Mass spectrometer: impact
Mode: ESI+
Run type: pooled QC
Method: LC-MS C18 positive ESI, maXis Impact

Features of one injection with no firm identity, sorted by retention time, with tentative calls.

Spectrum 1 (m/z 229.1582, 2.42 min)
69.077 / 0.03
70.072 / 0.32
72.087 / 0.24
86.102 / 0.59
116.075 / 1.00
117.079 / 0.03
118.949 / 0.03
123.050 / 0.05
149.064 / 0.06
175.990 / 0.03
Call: Ion formula probably C16H21O+. May be an in-source fragment. Much of the strong signal is not assigned to this ion.

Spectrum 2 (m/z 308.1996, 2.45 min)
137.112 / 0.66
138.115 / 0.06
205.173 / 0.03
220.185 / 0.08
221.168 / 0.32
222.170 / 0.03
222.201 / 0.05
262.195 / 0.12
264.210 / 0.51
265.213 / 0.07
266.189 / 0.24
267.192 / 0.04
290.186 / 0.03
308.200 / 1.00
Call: C16H26N3O3+; most likely C16H25N3O3 as [M+H]+. No structure assigned. This scan alone may not settle the call.
Annotated peaks: 221.168: C13H21N2O+ loss of C3H5NO2; 262.195: C15H24N3O+ loss of CH2O2; 264.210: C15H26N3O+ loss of CO2; 266.189: C14H24N3O2+ loss of C2H2O; 290.186: C16H24N3O2+ loss of H2O; 308.200: precursor

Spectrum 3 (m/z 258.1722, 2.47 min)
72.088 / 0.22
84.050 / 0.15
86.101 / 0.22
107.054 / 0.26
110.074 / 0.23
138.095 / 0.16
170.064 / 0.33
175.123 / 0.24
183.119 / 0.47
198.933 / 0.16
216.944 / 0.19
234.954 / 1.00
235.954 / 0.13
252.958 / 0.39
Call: Ion formula probably C13H24NO4+. This spectrum alone may not be enough to confirm it. Much of the strong signal is not assigned to this ion.
